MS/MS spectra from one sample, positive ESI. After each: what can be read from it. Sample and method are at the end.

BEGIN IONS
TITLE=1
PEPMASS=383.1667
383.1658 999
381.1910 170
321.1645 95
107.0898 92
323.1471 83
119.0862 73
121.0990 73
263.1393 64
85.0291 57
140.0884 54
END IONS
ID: Best ion formula, uncertain: C17H28NaO8+. A better scan would help confirm this. Eluted at 4.7 min.

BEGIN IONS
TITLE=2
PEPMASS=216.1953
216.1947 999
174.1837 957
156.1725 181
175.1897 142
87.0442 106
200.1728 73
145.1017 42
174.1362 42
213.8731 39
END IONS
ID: Ion formula C12H26NO2+; adduct and structure open. A better scan would help confirm this. Eluted at 4.6 min.

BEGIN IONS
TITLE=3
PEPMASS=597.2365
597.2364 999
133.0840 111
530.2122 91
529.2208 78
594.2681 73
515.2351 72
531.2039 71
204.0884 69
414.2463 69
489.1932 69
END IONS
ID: Ion formula C33H35FN2NaO6+; adduct and structure open. Likely class: Pyrroles. This ion alone may not settle the call. Eluted at 4.6 min.
Peaks:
414.2463 = C28H31FN2+•
515.2351 = C31H32FN2O4+ (loss of C2H3NaO2)
597.2364 = C33H35FN2NaO6+ (precursor)

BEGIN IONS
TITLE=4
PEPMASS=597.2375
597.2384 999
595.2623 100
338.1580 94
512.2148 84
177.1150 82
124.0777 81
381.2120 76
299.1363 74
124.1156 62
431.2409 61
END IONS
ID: Ion formula C33H35FN2NaO6+; adduct and structure open. Likely class: Pyrroles. This ion alone may not settle the call. Eluted at 4.6 min.
Peaks:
512.2148 = C30H33NaO6+•
597.2384 = C33H35FN2NaO6+ (precursor)

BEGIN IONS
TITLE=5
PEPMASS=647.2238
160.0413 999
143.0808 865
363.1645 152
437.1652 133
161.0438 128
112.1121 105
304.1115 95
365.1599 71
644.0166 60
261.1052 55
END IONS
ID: Low-mass fragments fit 143.0808 C6H11N2O2+, 112.1121 C7H14N+. Eluted at 4.6 min.

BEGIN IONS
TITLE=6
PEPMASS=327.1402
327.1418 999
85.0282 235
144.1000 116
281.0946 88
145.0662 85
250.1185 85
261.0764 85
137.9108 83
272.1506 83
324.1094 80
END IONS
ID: Best ion formula, uncertain: C14H24NaO7+. This ion alone may not settle the call. Eluted at 4.7 min.

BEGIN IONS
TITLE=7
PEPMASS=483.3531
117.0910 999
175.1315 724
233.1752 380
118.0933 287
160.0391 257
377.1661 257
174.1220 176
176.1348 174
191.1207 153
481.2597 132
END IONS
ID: [M+H]+ of C24H50O9, probably PPG (8), CC(O)COC(C)COC(C)COC(C)COC(C)COC(C)COC(C)COC(C)CO. Some main peaks are unassigned, so the spectrum may be mixed. Eluted at 4.5 min.

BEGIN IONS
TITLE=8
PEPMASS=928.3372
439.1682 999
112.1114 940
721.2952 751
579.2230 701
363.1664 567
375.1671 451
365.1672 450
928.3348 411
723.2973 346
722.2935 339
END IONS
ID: Low-mass fragments fit 112.1114 C7H14N+. Eluted at 4.6 min.

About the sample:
Organism or sample type: Homo sapiens
Acquired on: maXis
Study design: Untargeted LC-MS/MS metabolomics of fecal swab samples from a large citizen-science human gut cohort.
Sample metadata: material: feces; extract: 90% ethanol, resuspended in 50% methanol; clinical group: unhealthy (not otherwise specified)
Study: AmericanGut3K dataset
Accession: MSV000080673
